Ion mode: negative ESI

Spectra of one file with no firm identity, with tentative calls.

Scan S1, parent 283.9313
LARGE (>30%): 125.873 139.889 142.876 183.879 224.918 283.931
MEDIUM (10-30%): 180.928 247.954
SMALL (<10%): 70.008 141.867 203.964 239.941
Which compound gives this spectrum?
Likely inorganic or metal-containing ion. Estimated probability 0.80.

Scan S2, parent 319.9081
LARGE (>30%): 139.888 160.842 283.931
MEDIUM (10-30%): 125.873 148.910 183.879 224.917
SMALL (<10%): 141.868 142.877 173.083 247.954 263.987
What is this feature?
Likely inorganic or metal-containing ion. Estimated probability 0.80.

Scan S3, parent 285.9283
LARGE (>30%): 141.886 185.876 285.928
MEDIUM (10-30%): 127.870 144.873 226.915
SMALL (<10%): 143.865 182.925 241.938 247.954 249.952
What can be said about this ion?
Likely inorganic or metal-containing ion. Estimated probability 0.65.

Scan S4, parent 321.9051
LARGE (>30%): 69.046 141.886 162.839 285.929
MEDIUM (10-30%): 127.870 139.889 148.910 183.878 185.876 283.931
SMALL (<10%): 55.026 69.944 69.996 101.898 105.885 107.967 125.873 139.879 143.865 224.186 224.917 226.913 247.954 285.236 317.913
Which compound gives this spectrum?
Likely inorganic or metal-containing ion. Estimated probability 0.80.

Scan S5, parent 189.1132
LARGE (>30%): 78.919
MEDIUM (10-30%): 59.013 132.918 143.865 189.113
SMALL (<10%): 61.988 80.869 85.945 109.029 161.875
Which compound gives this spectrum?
Ion formula probably C9H17O4-.

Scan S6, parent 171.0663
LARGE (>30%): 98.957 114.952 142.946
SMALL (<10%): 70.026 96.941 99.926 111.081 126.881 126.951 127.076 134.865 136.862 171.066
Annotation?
Likely formula C8H12O4 ([M-H]-, ion C8H11O4-). Some main peaks are unassigned, so the spectrum may be mixed.

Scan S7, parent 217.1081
LARGE (>30%): 127.870 137.097 [C9H13O- loss of CH4O4] 155.108 [C9H15O2- loss of CH2O3] 199.097 [C10H15O4- loss of H2O] 217.108 [C10H17O5- precursor]
MEDIUM (10-30%): 70.028 83.050 [C5H7O- loss of C5H10O4] 127.113 [C8H15O- loss of C2H2O4] 181.087 [C10H13O3- loss of 2 H2O]
SMALL (<10%): 59.013 [C2H3O2- loss of C8H14O3] 69.887 71.050 [C4H7O- loss of C6H10O4] 85.066 [C5H9O- loss of C5H8O4] 115.077 128.878 137.024 159.067 [C7H11O4- loss of C3H6O] 159.859 173.118 [C9H17O3- loss of CO2]
What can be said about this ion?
Composition C10H17O5-; not identified further. Estimated probability 1.00.

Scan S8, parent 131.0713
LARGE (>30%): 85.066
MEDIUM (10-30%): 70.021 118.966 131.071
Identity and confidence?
Losses from the precursor: CH2O2 to 85.066. Formula candidates: C6H11O3- (score 0.84, explains 38%).

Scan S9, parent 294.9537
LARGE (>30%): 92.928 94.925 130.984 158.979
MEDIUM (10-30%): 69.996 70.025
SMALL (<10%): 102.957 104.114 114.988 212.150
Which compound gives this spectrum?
Likely inorganic or metal-containing ion. Estimated probability 0.80.

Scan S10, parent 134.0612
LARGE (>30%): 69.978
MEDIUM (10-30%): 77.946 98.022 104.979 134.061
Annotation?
Ion formula probably C8H8NO-. Some main peaks are unassigned, so the spectrum may be mixed.

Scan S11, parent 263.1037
LARGE (>30%): 145.062 [C5H9N2O3- from *NC(CCC(N)=O)C(=O)O]
MEDIUM (10-30%): 127.051 [C5H7N2O2- loss of C8H8O2]
SMALL (<10%): 61.988 109.041 128.036 263.104 [C13H15N2O4- precursor]
Annotation?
Likely Phenylacetylglutamine, NC(=O)CCC(NC(=O)Cc1ccccc1)C(=O)O (C13H16N2O4, [M-H]-). Likely class: Carboxylic acids and derivatives. Estimated probability 0.83.
Chance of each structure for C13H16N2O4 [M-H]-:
  Phenylacetylglutamine, NC(=O)CCC(NC(=O)Cc1ccccc1)C(=O)O 83%
  other 17%

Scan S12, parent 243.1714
LARGE (>30%): 130.087 [C6H12NO2- loss of C6H11NO] 199.181 [C11H23N2O- loss of CO2] 243.171 [C12H23N2O3- precursor]
MEDIUM (10-30%): 59.013 [C2H3O2- loss of C10H20N2O] 109.066 [C7H9O- loss of C5H14N2O2]
SMALL (<10%): 50.938 71.013 71.050 82.066 [C5H8N- loss of C7H15NO3] 99.926 115.040 [C5H7O3- loss of C7H16N2] 116.928 121.066 [C8H9O- loss of C4H14N2O2] 122.895 123.081 [C8H11O- loss of C4H12N2O2] 123.115 129.055 [C6H9O3- loss of C6H14N2] 129.104 [C6H13N2O- loss of C6H10O2] 144.050 163.039 167.072 182.155 [C11H20NO- loss of CH3NO2] 225.112
Best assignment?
[M-H]- of C12H24N2O3; a weak lead is Leucylleucine, CC(C)CC(N)C(=O)NC(CC(C)C)C(=O)O or something close to it. Likely class: Carboxylic acids and derivatives. Estimated probability 0.61.
Chance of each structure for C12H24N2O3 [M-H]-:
  Leucylleucine, CC(C)CC(N)C(=O)NC(CC(C)C)C(=O)O 15%
  H-Leu-Ile-OH, CCC(C)C(NC(=O)C(N)CC(C)C)C(=O)O 7%
  H-Ile-Leu-OH, CCC(C)C(N)C(=O)NC(CC(C)C)C(=O)O 4%
  Isoleucylisoleucine, CCC(C)C(N)C(=O)NC(C(=O)O)C(C)CC 4%
  other 70%

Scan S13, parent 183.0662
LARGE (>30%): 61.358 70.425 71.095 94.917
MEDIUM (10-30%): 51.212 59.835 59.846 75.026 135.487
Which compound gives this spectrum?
Composition C9H11O4-; not identified further. Some main peaks are unassigned, so the spectrum may be mixed.

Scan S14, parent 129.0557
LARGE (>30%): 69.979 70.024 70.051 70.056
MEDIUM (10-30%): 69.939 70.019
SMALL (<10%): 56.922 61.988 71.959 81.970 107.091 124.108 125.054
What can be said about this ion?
Composition C6H9O3-; not identified further. Some main peaks are unassigned, so the spectrum may be mixed.

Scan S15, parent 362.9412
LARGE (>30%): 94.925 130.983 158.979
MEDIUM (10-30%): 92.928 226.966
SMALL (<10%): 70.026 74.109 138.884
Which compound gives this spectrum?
Likely inorganic or metal-containing ion. Estimated probability 0.80.

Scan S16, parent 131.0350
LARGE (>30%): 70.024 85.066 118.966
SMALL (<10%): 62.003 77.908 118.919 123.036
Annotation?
Composition C5H7O4-; not identified further. Some main peaks are unassigned, so the spectrum may be mixed.
